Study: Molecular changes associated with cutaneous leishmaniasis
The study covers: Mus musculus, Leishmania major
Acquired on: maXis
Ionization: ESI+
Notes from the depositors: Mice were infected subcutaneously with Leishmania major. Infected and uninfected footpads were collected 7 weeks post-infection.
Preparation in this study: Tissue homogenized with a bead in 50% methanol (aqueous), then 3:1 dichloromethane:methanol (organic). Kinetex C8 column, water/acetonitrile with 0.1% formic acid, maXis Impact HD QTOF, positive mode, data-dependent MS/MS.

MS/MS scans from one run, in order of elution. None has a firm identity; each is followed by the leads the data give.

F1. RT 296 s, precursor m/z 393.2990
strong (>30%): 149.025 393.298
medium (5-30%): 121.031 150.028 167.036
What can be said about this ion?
C22H42NaO4+; most likely C22H42O4 as [M+Na]+. No structure assigned. Much of the strong signal is not assigned to this ion.

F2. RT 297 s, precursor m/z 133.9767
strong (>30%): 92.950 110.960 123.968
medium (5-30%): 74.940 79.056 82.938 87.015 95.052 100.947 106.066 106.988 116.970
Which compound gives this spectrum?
Likely inorganic or metal-containing ion. (p = 0.80)

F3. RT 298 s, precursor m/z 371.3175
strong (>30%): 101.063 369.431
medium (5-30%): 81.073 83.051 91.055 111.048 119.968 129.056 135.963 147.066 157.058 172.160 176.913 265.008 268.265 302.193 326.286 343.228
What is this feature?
Tentative composition C22H43O4+. A better scan would help confirm this. Much of the strong signal is not assigned to this ion.

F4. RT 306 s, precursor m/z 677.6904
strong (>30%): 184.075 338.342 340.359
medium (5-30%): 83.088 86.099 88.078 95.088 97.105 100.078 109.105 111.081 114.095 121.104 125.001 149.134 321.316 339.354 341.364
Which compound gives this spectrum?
Tentative formulas, best first: C44H89N2O2+ (54% of fragment height). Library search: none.

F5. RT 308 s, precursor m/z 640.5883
strong (>30%): 283.266 [C18H35O2+]
medium (5-30%): 81.073 83.090 85.101 [C6H13+] 86.098 95.088 [C7H11+] 184.076 255.233 [C16H31O2+] 256.238 284.270 285.275 311.297 [C20H39O2+] 640.587 [C39H78NO5+ precursor]
Identity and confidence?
Tentative composition C39H78NO5+.

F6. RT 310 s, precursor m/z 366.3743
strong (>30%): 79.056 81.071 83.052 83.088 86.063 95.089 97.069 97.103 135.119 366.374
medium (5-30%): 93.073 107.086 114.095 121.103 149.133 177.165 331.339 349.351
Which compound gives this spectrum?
C24H48NO+; most likely C24H47NO as [M+H]+. No structure assigned.

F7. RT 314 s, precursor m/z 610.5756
strong (>30%): 283.263 [C18H35O2+]
medium (5-30%): 79.057 81.073 85.031 86.099 95.088 97.104 109.105 125.000 184.074 255.235 [C16H31O2+] 284.270 311.298 [C20H39O2+] 425.324 610.578 [C38H76NO4+ precursor]
weak (<5%): 83.089 93.071 [C7H9+]
Annotation?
Tentative composition C38H76NO4+. (p = 0.81).
Possible structures for C38H76NO4 [M]+ (probability): 0.30 bis(2-hexadecanoyloxyethyl)-dimethylazanium, CCCCCCCCCCCCCCCC(=O)OCC[N+](C)(C)CCOC(=O)CCCCCCCCCCCCCCC; 0.07 CC(C)CCCC(C)CCCC(C)CCC(=O)OCC[N+](C)(C)CCOC(=O)CCC(C)CCCC(C)CCCC(C)C; 0.03 CCC(CCCC(C)CCCC(C)C)CC(=O)OCC[N+](C)(C)CCOC(=O)CC(CC)CCCC(C)CCCC(C)C; 0.60 not listed

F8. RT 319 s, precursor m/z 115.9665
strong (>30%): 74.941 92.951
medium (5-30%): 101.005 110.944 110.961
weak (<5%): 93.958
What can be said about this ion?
Likely inorganic or metal-containing ion. (p = 0.80)

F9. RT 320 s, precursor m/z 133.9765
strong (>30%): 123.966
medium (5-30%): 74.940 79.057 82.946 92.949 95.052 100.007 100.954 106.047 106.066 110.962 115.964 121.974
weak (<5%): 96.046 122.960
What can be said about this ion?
Likely inorganic or metal-containing ion. (p = 0.80)

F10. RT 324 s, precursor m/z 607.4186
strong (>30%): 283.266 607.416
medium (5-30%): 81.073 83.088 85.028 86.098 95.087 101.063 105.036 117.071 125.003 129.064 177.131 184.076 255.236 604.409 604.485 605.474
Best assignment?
No confident formula. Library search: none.

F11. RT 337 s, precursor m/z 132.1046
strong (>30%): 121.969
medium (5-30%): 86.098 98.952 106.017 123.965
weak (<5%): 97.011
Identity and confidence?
Neutral losses: CH2O2 to 86.098. No confident formula. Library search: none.

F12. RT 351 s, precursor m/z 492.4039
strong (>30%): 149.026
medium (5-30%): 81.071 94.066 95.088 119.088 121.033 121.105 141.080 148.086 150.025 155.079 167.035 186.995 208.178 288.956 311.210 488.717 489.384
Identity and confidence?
Tentative composition C30H54NO4+.

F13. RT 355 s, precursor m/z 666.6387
strong (>30%): 311.296 [C20H39O2+]
medium (5-30%): 81.075 83.089 85.106 95.088 283.266 [C18H35O2+] 309.281 [C20H37O2+] 312.300 666.637 [C42H84NO4+ precursor]
weak (<5%): 93.072 [C7H9+] 125.003 184.078 663.519
Annotation?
Tentative composition C42H84NO4+. (p = 0.64).
Possible structures for C42H84NO4 [M]+ (probability): 0.30 dimethylbis[2-(octadecanoyloxy)ethyl]azanium, CCCCCCCCCCCCCCCCCC(=O)OCC[N+](C)(C)CCOC(=O)CCCCCCCCCCCCCCCCC; 0.70 not listed

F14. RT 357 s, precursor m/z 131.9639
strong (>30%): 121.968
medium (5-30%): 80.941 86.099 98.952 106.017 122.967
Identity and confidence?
Likely inorganic or metal-containing ion. (p = 0.80)

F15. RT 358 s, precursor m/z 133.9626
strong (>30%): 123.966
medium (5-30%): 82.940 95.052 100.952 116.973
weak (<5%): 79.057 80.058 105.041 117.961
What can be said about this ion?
Likely inorganic or metal-containing ion. (p = 0.80)

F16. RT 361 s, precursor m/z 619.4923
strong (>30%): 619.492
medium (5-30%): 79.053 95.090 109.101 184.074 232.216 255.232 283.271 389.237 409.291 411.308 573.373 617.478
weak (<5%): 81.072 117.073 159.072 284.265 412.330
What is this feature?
No confident formula. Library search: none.

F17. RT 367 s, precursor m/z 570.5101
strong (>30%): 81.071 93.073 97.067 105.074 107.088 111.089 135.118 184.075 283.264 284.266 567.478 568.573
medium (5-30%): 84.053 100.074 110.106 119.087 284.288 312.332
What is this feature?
No confident formula. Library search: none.

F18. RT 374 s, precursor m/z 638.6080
strong (>30%): 283.265 [C18H35O2+] 311.296 [C20H39O2+]
medium (5-30%): 81.073 85.103 [C6H13+] 95.088 255.234 [C16H31O2+] 284.270 310.315 312.299 638.606 [C40H80NO4+ precursor]
weak (<5%): 83.089 184.075 256.232
Best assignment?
Tentative composition C40H80NO4+. (p = 0.85)

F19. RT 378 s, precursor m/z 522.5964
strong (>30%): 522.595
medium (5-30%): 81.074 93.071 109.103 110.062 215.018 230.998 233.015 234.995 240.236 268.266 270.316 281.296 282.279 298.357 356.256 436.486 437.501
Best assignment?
Tentative composition C36H76N+.

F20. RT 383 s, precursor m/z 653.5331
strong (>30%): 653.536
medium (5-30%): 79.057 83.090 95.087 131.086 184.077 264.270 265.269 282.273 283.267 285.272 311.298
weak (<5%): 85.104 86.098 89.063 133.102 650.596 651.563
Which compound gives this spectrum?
No confident formula. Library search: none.

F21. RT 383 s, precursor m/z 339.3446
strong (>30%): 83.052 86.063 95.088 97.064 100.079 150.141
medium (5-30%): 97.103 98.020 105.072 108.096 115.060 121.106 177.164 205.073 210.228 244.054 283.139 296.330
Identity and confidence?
No confident formula. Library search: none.

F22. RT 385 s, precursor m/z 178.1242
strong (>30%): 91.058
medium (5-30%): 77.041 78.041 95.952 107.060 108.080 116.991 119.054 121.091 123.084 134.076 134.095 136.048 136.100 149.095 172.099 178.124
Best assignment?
Tentative formulas, best first: C8H20NOS+ (34% of fragment height). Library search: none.

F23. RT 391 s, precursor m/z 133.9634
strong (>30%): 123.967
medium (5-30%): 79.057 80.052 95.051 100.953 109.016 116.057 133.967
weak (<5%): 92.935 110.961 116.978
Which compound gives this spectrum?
Likely inorganic or metal-containing ion. (p = 0.80)

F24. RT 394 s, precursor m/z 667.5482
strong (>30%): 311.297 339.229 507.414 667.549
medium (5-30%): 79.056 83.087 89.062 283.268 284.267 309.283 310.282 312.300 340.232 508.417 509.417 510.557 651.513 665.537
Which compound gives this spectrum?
No confident formula. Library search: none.

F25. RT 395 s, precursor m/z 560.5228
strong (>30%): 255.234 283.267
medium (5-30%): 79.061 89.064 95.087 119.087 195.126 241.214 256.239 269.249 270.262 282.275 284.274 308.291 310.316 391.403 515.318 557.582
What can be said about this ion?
No confident formula. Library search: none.
